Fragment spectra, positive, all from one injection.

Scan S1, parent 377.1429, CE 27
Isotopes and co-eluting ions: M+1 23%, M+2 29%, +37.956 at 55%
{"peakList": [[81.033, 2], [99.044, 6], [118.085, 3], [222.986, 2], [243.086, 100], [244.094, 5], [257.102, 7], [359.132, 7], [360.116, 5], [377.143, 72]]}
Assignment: Low-mass fragments fit 99.044 C5H7O2+. Ranked ion formulas (unconfirmed): C15H22N4NaO6+, score 0.36. tR 39 s.

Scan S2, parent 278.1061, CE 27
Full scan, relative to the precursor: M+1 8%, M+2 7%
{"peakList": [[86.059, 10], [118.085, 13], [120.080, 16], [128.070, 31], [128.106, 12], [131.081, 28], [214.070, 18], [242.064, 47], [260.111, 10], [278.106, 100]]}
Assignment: Low-mass fragments fit 128.106 C7H14NO+, 128.070 C6H10NO2+, 120.080 C8H10N+, 118.085 C5H12NO2+, 86.059 C4H8NO+. tR 39 s.

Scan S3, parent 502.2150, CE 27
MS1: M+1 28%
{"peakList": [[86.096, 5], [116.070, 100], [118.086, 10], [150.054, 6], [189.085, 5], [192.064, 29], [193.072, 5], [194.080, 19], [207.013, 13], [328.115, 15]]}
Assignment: Low-mass fragments fit 118.086 C5H12NO2+, 116.070 C5H10NO2+. tR 37 s.

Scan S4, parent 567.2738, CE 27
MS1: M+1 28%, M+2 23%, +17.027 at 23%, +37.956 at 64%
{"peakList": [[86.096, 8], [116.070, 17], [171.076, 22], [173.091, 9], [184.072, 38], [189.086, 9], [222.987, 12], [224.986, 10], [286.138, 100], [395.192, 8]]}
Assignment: Low-mass fragments fit 173.091 C7H13N2O3+, 171.076 C7H11N2O3+, 116.070 C5H10NO2+, 86.096 C5H12N+. Ranked ion formulas (unconfirmed): C28H43N2O8S+, score 0.39. tR 40 s.

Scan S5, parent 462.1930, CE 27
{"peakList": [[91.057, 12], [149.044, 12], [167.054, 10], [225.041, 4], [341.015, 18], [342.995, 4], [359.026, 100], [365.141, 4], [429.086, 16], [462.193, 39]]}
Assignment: Reads as siloxane background ion. Estimated probability 0.95. The spectrum may be mixed. tR 35 s.

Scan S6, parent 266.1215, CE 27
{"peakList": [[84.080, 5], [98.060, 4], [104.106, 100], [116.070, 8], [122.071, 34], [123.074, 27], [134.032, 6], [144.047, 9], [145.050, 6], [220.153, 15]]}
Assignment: Low-mass fragments fit 122.071 C6H8N3+, 116.070 C5H10NO2+, 104.106 C5H14NO+. The spectrum may be mixed. tR 38 s.

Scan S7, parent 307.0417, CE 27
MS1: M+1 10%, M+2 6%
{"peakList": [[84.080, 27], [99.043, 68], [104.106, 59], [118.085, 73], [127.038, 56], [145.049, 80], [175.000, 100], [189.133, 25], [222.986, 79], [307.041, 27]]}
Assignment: Low-mass fragments fit 145.049 C6H9O4+, 127.038 C6H7O3+, 104.106 C5H14NO+, 99.043 C5H7O2+, 84.080 C5H10N+. tR 39 s.

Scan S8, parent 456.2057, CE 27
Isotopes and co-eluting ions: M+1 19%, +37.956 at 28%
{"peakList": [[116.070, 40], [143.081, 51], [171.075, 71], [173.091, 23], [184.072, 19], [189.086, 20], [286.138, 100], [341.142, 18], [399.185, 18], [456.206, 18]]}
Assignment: Low-mass fragments fit 173.091 C7H13N2O3+, 171.075 C7H11N2O3+, 143.081 C6H11N2O2+, 116.070 C5H10NO2+. tR 38 s.

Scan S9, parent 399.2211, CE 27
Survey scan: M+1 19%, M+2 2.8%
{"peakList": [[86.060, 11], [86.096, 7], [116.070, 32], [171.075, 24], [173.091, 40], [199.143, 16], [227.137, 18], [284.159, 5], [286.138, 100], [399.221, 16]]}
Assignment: Low-mass fragments fit 173.091 C7H13N2O3+, 171.075 C7H11N2O3+, 116.070 C5H10NO2+, 86.096 C5H12N+, 86.060 C4H8NO+. Ranked ion formulas (unconfirmed): C16H32N4NaO6+, score 0.13. tR 35 s.

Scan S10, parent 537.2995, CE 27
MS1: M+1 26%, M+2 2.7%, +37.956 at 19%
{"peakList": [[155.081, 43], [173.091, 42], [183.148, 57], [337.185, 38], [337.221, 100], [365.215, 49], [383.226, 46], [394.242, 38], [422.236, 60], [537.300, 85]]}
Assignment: Low-mass fragments fit 173.091 C7H13N2O3+, 155.081 C7H11N2O2+. tR 36 s.

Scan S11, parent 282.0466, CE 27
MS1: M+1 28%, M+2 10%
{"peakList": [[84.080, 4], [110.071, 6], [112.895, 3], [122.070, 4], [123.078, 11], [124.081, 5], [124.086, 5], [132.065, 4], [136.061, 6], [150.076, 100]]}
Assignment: Low-mass fragments fit 136.061 C5H6N5+, 110.071 C5H8N3+. tR 39 s.

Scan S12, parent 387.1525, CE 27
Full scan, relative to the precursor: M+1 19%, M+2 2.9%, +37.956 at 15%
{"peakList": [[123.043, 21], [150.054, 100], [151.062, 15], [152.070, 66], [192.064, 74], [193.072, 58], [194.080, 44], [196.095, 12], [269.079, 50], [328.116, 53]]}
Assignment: Low-mass fragments fit 152.070 C8H10NO2+, 123.043 C7H7O2+. Ranked ion formulas (unconfirmed): C18H24N2NaO6+, score 0.23. tR 35 s.

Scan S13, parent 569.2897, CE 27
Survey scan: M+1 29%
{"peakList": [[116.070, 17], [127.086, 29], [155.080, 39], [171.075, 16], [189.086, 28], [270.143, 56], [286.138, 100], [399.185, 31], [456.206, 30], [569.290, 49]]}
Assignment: Low-mass fragments fit 171.075 C7H11N2O3+, 155.080 C7H11N2O2+, 127.086 C6H11N2O+, 116.070 C5H10NO2+. Ranked ion formulas (unconfirmed): C28H45N2O8S+, score 0.26. tR 36 s.

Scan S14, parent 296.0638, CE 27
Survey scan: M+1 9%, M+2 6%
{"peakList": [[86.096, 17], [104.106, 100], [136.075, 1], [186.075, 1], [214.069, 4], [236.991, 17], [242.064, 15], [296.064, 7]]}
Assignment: Low-mass fragments fit 104.106 C5H14NO+, 86.096 C5H12N+. tR 38 s.

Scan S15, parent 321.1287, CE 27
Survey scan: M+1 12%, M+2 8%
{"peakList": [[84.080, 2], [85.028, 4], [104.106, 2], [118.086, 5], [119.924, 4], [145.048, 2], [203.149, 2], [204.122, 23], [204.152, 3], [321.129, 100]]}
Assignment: Low-mass fragments fit 118.086 C5H12NO2+, 104.106 C5H14NO+, 85.028 C4H5O2+, 84.080 C5H10N+. Ranked ion formulas (unconfirmed): C12H21N2O8+, score 0.20. tR 39 s.

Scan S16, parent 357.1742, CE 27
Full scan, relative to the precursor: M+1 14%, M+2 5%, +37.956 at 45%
{"peakList": [[86.060, 38, "C4H8NO+"], [109.028, 45, "C6H5O2+"], [116.070, 92, "C5H10NO2+"], [171.075, 42, "C7H11N2O3+"], [173.091, 90, "C7H13N2O3+"], [183.148, 34, "C10H19N2O+"], [185.091, 39, "C8H13N2O3+"], [187.106, 100, "C8H15N2O3+"], [244.128, 50, "C10H18N3O4+"], [286.138, 77, "C12H20N3O5+"]]}
Assignment: Tentative composition C15H25N4O6+. Estimated probability 0.71. tR 38 s.

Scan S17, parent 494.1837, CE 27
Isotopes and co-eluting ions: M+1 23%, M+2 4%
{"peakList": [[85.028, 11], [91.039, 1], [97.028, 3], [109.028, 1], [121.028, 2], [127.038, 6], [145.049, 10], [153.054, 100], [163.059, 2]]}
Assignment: Ranked ion formulas (unconfirmed): C24H32NO8S+, score 0.73. The first would be C24H28O8S as [M+NH4]+. Assuming C24H32NO8S+: fragments: 153.054 C8H9O3+, 145.049 C6H9O4+, 127.038 C6H7O3+, 85.028 C4H5O2+. tR 36 s.

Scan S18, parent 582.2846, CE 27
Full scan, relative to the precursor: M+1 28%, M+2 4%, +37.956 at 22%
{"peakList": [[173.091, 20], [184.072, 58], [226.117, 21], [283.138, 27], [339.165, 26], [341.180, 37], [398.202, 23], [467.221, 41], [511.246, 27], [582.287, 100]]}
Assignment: Low-mass fragments fit 173.091 C7H13N2O3+. Ranked ion formulas (unconfirmed): C28H44N3O8S+, score 0.28. tR 36 s.

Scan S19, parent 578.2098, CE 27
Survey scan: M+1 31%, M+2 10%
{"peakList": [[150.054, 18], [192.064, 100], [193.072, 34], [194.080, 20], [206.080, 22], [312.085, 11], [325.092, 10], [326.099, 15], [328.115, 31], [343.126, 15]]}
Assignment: No confident match or formula. tR 36 s.

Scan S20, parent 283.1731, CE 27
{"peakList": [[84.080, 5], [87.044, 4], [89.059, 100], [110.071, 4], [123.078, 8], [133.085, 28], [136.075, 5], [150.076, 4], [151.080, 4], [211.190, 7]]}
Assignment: Low-mass fragments fit 133.085 C6H13O3+, 89.059 C4H9O2+, 84.080 C5H10N+. The spectrum may be mixed. tR 40 s.

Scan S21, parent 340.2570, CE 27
{"peakList": [[86.096, 4, "C5H12N+"], [114.091, 5, "C6H12NO+"], [116.070, 12, "C5H10NO2+"], [156.041, 4], [181.096, 4, "C9H13N2O2+"], [197.127, 4, "C10H17N2O2+"], [209.163, 4, "C12H21N2O+"], [228.158, 5, "C12H22NO3+"], [322.246, 7, "C18H32N3O2+"], [340.257, 100, "C18H34N3O3+ (precursor)"]]}
Assignment: Tentative composition C18H34N3O3+. Estimated probability 0.76. The spectrum may be mixed. tR 40 s.

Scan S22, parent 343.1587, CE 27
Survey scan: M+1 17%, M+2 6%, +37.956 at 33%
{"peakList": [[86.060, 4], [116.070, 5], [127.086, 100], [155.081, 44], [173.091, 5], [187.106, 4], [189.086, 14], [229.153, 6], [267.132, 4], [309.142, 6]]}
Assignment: Low-mass fragments fit 173.091 C7H13N2O3+, 155.081 C7H11N2O2+, 127.086 C6H11N2O+. tR 37 s.

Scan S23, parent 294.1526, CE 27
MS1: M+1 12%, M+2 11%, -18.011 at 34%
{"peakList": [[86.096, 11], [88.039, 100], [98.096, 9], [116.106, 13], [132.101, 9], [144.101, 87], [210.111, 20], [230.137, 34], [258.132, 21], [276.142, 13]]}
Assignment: Low-mass fragments fit 144.101 C7H14NO2+, 132.101 C6H14NO2+, 116.106 C6H14NO+, 98.096 C6H12N+, 88.039 C3H6NO2+, 86.096 C5H12N+. tR 36 s.

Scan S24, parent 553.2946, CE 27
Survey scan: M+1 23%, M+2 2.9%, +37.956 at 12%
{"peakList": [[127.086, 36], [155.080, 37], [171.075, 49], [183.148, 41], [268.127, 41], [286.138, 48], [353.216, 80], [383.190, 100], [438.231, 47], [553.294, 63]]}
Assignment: Low-mass fragments fit 171.075 C7H11N2O3+, 155.080 C7H11N2O2+, 127.086 C6H11N2O+. tR 36 s.

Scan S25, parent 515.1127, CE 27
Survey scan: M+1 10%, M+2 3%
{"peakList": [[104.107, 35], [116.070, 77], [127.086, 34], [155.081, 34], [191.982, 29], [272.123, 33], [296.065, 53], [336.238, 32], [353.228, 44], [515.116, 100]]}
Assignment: Low-mass fragments fit 155.081 C7H11N2O2+, 127.086 C6H11N2O+, 116.070 C5H10NO2+, 104.107 C5H14NO+. tR 39 s.

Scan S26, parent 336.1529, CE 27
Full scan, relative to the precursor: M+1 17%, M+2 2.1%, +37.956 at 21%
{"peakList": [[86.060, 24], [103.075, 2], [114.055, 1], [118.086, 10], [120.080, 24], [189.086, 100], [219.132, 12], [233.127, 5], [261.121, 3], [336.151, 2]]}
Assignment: Low-mass fragments fit 120.080 C8H10N+, 118.086 C5H12NO2+, 86.060 C4H8NO+. Ranked ion formulas (unconfirmed): C14H23N3NaO5+, score 0.18. tR 37 s.

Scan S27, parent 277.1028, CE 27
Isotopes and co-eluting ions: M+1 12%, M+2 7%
{"peakList": [[84.080, 2, "C5H10N+"], [93.069, 2, "C7H9+"], [104.106, 4, "C5H14NO+"], [115.038, 2, "C5H7O3+"], [118.086, 21, "C5H12NO2+"], [120.080, 2, "C8H10N+"], [140.067, 1], [160.036, 3], [160.107, 13], [277.103, 100, "C10H17N2O7+ (precursor)"]]}
Assignment: Tentative composition C10H17N2O7+. This spectrum alone may not be enough to confirm it. Estimated probability 0.52. tR 37 s.
Structure candidates for C10H16N2O7 [M+H]+, most likely first: .gamma.-Glutamyl-L-glutamic Acid, NC(CCC(=O)NC(CCC(=O)O)C(=O)O)C(=O)O (13%) | Glu-glu, NC(CCC(=O)O)C(=O)NC(CCC(=O)O)C(=O)O (3%) | none of these (84%)

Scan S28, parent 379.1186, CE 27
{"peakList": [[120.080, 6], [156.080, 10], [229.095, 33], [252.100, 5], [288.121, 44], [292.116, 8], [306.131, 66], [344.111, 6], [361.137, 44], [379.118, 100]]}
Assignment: Low-mass fragments fit 156.080 C11H10N+, 120.080 C8H10N+. The spectrum may be mixed. tR 36 s.

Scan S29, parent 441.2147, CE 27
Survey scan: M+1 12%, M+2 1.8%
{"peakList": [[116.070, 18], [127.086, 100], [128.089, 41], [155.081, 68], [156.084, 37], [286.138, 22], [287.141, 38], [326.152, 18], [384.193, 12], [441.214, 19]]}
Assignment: Low-mass fragments fit 155.081 C7H11N2O2+, 127.086 C6H11N2O+, 116.070 C5H10NO2+. tR 35 s.

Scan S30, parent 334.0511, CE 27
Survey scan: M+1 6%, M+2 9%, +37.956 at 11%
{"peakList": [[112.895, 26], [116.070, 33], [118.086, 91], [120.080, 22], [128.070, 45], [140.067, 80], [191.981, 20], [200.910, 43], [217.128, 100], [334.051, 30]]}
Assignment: Low-mass fragments fit 128.070 C6H10NO2+, 120.080 C8H10N+, 118.086 C5H12NO2+, 116.070 C5H10NO2+. tR 39 s.

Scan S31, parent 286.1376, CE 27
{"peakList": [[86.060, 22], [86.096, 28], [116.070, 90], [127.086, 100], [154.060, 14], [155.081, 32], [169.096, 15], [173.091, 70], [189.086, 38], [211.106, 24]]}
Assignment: Low-mass fragments fit 173.091 C7H13N2O3+, 169.096 C8H13N2O2+, 155.081 C7H11N2O2+, 154.060 C6H8N3O2+, 127.086 C6H11N2O+, 116.070 C5H10NO2+, 86.096 C5H12N+, 86.060 C4H8NO+. The spectrum may be mixed. tR 38 s.

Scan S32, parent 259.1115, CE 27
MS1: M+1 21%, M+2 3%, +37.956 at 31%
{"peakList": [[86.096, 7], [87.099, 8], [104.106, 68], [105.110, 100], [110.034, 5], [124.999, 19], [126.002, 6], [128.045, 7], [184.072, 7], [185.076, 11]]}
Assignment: Low-mass fragments fit 104.106 C5H14NO+, 86.096 C5H12N+. tR 38 s.

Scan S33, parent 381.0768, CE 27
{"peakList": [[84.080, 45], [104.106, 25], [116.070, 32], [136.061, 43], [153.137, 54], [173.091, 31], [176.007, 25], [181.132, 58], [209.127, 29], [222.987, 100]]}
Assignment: Low-mass fragments fit 173.091 C7H13N2O3+, 153.137 C9H17N2+, 136.061 C5H6N5+, 116.070 C5H10NO2+, 104.106 C5H14NO+, 84.080 C5H10N+. The spectrum may be mixed. tR 40 s.

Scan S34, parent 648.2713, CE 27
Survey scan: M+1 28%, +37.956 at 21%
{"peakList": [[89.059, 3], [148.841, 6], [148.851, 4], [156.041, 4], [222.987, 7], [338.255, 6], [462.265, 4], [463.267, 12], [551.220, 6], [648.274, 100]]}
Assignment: Low-mass fragments fit 89.059 C4H9O2+. tR 40 s.

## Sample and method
Source: Helicoverpa armigera
MS platform: Thermo Fusion Tribrid Orbitrap
Run details: time: late response (48 h); medium: artificial diet; treatment: artificial diet with rCanPI-7 protease inhibitor; material: whole larvae; method: positive mode; sample source: Late
Data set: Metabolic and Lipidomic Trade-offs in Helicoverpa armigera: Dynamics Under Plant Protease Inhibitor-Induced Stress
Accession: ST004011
